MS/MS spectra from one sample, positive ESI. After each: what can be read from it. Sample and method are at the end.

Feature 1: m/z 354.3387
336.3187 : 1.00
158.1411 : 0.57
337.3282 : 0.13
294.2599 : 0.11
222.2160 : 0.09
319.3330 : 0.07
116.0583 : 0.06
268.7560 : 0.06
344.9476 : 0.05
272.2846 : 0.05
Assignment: Best ion formula, uncertain: C22H44NO2+. Some main peaks are unassigned, so the spectrum may be mixed. Elutes at 14.1 min.

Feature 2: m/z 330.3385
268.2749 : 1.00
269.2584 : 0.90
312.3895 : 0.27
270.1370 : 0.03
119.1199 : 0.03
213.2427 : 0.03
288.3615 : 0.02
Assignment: Composition C20H44NO2+; not identified further. A better scan would help confirm this. Some main peaks are unassigned, so the spectrum may be mixed. Elutes at 14.1 min.

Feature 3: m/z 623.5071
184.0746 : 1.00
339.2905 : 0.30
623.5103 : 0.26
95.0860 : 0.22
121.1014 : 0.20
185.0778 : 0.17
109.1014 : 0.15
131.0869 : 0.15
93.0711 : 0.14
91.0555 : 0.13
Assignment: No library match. No formula scored well. Fragments with one fitting formula: 131.0869 C10H11+, 121.1014 C9H13+, 109.1014 C8H13+, 95.0860 C7H11+. Elutes at 14.1 min.

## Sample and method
Source: Homo sapiens
MS platform: LTQ Orbitrap Velos
Preparation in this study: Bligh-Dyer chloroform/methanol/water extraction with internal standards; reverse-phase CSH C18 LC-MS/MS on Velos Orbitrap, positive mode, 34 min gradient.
Treatment: viral protein NSP4 plasmid
Time: 48 h
Strain: HEK293T
Material: cells
Title: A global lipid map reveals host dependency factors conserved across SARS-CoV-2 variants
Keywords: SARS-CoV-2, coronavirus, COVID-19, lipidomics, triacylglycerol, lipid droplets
